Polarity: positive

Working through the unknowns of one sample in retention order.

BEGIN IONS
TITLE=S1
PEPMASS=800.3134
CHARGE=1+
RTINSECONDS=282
55.055 10 C4H7+
56.050 11 C3H6N+
60.045 4
69.070 7 C5H9+
70.029 3
70.066 74 C4H8N+
71.069 3
72.081 52 C4H10N+
74.060 10 C3H8NO+
84.045 29 C4H6NO+
84.081 38 C5H10N+
86.097 100 C5H12N+
87.055 9 C3H7N2O+
87.100 2
88.039 6 C3H6NO2+
91.054 4
101.071 9 C4H9N2O+
102.055 9 C4H8NO2+
104.053 6
110.071 24 C5H8N3+
119.049 2
120.081 42 C8H10N+
129.102 31 C6H13N2O+
130.050 2
130.066 7 C9H8N+
130.106 2
132.081 2
136.076 29 C8H10NO+
137.078 2
143.118 2
159.092 10 C10H11N2+
169.134 2
171.113 2
183.150 2
201.123 2
355.264 3
END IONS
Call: Best ion formula, uncertain: C41H46N5O12+. This ion alone may not settle the call. (p = 0.57)

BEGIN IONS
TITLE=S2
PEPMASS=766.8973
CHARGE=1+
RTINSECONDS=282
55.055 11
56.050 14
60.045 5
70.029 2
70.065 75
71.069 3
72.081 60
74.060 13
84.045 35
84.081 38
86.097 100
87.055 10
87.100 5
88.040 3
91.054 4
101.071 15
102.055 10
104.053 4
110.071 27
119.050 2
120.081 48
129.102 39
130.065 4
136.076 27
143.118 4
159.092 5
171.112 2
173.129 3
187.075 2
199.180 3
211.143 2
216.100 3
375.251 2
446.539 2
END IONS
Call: Low-mass fragments fit 136.076 C8H10NO+, 129.102 C6H13N2O+, 120.081 C8H10N+, 110.071 C5H8N3+, 102.055 C4H8NO2+, 101.071 C4H9N2O+, 87.055 C3H7N2O+, 86.097 C5H12N+, 84.081 C5H10N+, 84.045 C4H6NO+, 74.060 C3H8NO+, 72.081 C4H10N+, 70.065 C4H8N+, 56.050 C3H6N+, 55.055 C4H7+. Possible markers: 136.076 (tyrosine immonium), 120.081 (phenylalanine immonium), 110.071 (histidine immonium).

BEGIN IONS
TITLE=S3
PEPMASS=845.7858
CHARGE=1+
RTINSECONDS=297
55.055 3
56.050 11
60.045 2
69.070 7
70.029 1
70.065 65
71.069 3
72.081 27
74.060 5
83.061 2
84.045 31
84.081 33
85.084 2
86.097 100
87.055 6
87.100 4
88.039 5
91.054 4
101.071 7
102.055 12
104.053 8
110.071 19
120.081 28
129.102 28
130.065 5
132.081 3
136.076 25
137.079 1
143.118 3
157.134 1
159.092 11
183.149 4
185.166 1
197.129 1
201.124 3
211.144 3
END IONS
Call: Low-mass fragments fit 159.092 C10H11N2+, 136.076 C8H10NO+, 129.102 C6H13N2O+, 120.081 C8H10N+, 110.071 C5H8N3+, 102.055 C4H8NO2+, 101.071 C4H9N2O+, 87.055 C3H7N2O+, 86.097 C5H12N+, 84.081 C5H10N+, 84.045 C4H6NO+, 74.060 C3H8NO+, 72.081 C4H10N+, 70.065 C4H8N+, 69.070 C5H9+, 56.050 C3H6N+. Possible markers: 136.076 (tyrosine immonium), 120.081 (phenylalanine immonium), 110.071 (histidine immonium).
